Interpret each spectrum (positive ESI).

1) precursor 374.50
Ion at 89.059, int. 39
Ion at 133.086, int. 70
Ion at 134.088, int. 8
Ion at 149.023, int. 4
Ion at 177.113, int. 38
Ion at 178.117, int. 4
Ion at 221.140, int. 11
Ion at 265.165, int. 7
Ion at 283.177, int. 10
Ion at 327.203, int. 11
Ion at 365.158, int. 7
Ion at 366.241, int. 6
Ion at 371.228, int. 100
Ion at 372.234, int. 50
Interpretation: Likely siloxane background ion. A better scan would help confirm this. Eluted at 7.5 min.

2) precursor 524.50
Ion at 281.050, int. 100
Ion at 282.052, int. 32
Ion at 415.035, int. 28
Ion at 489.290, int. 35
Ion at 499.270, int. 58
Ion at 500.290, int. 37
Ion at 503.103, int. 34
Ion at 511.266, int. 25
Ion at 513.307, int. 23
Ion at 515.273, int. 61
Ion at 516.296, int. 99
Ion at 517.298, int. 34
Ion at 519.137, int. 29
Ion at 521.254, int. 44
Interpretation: Likely siloxane background ion. A better scan would help confirm this. Eluted at 7.5 min.

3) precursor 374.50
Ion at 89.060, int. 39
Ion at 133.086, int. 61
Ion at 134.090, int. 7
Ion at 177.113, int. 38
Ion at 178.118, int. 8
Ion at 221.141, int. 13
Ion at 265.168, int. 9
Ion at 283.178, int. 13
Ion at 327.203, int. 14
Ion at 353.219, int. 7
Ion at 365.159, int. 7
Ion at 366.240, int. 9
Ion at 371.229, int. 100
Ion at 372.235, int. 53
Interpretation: Likely siloxane background ion. A better scan would help confirm this. Eluted at 7.5 min.

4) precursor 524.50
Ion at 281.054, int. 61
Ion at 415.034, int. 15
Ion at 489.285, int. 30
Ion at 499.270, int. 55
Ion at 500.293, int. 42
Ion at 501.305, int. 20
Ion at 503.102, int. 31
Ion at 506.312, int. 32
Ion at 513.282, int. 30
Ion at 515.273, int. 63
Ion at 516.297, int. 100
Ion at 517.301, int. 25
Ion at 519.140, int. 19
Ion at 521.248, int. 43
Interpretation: Likely siloxane background ion. A better scan would help confirm this. Eluted at 7.5 min.

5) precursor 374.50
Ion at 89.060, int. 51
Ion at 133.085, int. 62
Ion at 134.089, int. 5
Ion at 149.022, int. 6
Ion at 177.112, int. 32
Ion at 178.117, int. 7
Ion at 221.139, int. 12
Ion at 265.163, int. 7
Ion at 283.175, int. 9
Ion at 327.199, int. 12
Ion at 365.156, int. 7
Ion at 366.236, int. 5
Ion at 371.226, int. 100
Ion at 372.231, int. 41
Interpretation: Likely siloxane background ion. A better scan would help confirm this. Eluted at 7.5 min.

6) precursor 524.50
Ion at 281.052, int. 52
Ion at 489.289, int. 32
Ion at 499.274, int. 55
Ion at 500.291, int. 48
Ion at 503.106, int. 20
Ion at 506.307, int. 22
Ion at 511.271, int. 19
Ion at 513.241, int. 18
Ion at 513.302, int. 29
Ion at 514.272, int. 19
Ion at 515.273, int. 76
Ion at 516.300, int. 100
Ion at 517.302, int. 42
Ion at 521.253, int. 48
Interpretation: Likely siloxane background ion. A better scan would help confirm this. Eluted at 7.5 min.

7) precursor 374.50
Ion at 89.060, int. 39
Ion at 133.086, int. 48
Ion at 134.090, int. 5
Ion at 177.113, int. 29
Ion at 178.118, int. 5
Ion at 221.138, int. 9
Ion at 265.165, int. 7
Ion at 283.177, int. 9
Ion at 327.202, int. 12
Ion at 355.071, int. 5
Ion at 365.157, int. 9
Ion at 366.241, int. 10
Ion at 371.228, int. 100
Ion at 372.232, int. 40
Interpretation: Likely siloxane background ion. A better scan would help confirm this. Eluted at 7.5 min.

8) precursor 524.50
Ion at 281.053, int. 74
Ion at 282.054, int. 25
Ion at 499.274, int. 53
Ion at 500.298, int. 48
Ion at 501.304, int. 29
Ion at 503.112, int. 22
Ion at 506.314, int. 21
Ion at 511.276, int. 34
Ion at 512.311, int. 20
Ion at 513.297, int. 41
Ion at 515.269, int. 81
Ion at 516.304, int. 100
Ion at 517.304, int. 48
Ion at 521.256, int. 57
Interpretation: Likely siloxane background ion. A better scan would help confirm this. Eluted at 7.5 min.

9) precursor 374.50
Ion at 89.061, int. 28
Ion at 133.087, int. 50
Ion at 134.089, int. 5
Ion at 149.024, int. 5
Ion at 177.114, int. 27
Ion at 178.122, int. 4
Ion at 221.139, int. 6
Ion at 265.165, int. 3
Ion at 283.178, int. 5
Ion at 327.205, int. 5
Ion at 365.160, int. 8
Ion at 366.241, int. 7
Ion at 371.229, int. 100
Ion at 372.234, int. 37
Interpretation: Likely siloxane background ion. A better scan would help confirm this. Eluted at 7.5 min.

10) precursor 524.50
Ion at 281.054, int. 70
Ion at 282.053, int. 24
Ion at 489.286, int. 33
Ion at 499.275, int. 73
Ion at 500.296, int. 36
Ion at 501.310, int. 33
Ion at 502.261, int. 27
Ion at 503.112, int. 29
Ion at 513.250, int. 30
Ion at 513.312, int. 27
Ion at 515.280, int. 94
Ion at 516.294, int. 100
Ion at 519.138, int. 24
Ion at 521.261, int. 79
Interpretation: Likely siloxane background ion. A better scan would help confirm this. Eluted at 7.5 min.

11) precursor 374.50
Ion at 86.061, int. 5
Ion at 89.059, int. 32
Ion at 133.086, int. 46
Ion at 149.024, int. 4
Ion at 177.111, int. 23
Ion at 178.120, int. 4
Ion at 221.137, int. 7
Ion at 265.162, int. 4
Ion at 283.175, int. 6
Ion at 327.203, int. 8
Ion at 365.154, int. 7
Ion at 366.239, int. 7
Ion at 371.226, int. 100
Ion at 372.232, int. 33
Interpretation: Likely siloxane background ion. A better scan would help confirm this. Eluted at 7.5 min.

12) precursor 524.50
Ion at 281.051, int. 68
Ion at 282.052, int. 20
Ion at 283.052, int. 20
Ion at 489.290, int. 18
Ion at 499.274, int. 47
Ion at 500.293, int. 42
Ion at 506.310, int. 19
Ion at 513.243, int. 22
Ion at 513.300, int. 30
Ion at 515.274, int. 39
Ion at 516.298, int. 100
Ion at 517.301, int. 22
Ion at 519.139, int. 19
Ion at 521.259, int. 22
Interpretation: Likely siloxane background ion. A better scan would help confirm this. Eluted at 7.5 min.

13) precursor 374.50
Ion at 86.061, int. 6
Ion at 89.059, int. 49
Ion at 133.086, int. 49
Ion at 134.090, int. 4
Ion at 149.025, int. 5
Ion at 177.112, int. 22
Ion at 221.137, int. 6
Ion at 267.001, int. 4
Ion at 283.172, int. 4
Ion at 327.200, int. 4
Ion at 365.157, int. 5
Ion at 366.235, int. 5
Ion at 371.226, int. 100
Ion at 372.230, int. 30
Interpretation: Likely siloxane background ion. A better scan would help confirm this. Eluted at 7.5 min.

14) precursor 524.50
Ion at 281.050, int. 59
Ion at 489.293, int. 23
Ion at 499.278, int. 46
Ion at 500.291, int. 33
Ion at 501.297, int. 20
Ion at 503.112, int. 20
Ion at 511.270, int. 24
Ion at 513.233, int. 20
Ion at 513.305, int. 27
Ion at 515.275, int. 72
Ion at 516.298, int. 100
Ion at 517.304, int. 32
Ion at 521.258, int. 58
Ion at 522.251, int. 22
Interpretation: Likely siloxane background ion. A better scan would help confirm this. Eluted at 7.5 min.

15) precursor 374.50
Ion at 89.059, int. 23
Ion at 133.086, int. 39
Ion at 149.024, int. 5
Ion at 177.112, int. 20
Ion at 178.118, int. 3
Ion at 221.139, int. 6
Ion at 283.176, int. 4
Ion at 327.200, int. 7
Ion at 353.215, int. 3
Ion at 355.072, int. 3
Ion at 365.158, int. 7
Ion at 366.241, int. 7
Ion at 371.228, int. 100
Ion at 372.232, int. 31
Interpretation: Likely siloxane background ion. A better scan would help confirm this. Eluted at 7.5 min.

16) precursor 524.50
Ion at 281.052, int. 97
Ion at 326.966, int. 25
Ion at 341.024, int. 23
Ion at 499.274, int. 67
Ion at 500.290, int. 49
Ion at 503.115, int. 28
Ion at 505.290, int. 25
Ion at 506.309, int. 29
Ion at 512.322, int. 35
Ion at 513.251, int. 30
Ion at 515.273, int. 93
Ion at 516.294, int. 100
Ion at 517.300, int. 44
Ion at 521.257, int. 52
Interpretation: Likely siloxane background ion. A better scan would help confirm this. Eluted at 7.5 min.

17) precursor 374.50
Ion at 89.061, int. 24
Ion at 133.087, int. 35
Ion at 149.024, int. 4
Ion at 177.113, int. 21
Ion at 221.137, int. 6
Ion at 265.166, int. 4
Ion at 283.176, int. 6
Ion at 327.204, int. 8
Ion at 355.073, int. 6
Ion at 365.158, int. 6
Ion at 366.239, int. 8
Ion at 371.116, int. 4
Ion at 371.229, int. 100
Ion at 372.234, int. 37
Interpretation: Likely siloxane background ion. A better scan would help confirm this. Eluted at 7.5 min.

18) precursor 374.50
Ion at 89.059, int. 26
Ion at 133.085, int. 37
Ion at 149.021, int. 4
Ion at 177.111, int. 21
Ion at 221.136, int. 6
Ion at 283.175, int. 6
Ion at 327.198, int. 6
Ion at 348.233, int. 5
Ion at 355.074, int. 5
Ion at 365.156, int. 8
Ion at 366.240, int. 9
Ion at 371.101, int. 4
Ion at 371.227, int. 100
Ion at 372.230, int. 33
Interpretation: Likely siloxane background ion. A better scan would help confirm this. Eluted at 7.6 min.

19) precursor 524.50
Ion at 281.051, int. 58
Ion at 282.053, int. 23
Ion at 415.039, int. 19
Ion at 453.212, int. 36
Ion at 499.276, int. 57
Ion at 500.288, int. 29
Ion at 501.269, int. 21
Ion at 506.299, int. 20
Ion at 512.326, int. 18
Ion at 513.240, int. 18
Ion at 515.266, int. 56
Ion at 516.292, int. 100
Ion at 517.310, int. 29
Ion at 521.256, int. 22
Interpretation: Likely siloxane background ion. A better scan would help confirm this. Eluted at 7.6 min.

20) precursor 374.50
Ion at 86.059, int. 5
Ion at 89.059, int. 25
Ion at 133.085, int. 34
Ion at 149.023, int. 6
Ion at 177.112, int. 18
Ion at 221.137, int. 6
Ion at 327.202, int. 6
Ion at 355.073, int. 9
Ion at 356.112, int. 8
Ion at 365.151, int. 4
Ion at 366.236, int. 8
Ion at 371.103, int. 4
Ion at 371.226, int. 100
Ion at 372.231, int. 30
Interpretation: Likely siloxane background ion. A better scan would help confirm this. Eluted at 7.6 min.

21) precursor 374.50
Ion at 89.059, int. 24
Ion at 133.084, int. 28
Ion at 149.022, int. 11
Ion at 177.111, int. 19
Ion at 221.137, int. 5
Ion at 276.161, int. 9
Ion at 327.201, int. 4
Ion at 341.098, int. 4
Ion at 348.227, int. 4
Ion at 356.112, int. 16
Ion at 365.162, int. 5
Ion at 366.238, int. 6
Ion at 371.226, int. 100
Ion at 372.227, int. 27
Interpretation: Likely siloxane background ion. A better scan would help confirm this. Eluted at 7.6 min.

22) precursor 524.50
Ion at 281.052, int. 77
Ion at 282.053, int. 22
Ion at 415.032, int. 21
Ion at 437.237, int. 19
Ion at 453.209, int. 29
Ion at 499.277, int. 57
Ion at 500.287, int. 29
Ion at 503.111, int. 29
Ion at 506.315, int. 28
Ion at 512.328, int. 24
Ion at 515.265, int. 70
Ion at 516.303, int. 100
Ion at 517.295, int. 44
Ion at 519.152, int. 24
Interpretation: Likely siloxane background ion. A better scan would help confirm this. Eluted at 7.6 min.

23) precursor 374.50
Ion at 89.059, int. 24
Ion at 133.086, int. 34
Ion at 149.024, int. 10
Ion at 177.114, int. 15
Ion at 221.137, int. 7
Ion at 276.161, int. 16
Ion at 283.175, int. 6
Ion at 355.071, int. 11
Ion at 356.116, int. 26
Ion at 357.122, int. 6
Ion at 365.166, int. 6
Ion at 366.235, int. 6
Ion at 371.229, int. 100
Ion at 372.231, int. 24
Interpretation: Likely siloxane background ion. A better scan would help confirm this. Eluted at 7.6 min.

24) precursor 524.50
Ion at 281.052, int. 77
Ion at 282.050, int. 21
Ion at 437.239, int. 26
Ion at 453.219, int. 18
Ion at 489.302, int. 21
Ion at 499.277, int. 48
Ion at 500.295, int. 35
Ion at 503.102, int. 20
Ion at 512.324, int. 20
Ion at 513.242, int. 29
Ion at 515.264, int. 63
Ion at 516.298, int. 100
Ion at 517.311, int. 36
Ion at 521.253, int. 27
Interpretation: Likely siloxane background ion. A better scan would help confirm this. Eluted at 7.6 min.

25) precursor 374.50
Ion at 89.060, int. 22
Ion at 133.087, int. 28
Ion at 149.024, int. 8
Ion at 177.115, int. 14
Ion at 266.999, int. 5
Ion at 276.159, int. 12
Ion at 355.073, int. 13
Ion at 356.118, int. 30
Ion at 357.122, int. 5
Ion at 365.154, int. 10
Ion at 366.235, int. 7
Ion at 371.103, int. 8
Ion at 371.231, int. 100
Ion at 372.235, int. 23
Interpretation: Likely siloxane background ion. A better scan would help confirm this. Eluted at 7.6 min.

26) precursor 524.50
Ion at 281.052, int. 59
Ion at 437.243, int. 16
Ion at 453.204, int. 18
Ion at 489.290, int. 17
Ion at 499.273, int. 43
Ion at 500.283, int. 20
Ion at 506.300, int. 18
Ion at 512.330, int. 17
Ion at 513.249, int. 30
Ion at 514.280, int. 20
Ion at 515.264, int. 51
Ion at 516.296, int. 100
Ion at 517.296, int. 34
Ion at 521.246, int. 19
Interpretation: Likely siloxane background ion. A better scan would help confirm this. Eluted at 7.6 min.

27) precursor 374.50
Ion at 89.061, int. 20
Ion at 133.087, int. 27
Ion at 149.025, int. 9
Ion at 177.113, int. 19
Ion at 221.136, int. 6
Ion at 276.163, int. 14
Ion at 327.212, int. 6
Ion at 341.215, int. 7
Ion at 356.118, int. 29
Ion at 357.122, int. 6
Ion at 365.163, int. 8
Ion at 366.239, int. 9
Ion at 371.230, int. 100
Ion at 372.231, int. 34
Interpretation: Likely siloxane background ion. A better scan would help confirm this. Eluted at 7.6 min.

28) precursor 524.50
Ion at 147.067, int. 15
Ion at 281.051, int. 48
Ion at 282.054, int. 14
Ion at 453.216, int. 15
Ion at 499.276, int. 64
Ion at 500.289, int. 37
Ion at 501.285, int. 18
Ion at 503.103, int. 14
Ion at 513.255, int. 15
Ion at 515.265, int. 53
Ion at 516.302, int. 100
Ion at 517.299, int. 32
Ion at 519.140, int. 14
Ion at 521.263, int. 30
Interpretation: Likely siloxane background ion. A better scan would help confirm this. Eluted at 7.6 min.

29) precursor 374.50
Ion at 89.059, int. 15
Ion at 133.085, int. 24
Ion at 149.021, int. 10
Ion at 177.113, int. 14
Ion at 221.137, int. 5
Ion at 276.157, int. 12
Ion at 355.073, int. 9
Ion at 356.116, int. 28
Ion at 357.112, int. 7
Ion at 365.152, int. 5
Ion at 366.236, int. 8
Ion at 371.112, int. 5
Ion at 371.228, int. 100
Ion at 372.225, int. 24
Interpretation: Likely siloxane background ion. A better scan would help confirm this. Eluted at 7.6 min.

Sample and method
Organism: Homo sapiens
Instrument: TripleTOF 5600+
Sample: clinical group: NASH without carcinoma; method: SWATH positive mode; material: serum
Dataset: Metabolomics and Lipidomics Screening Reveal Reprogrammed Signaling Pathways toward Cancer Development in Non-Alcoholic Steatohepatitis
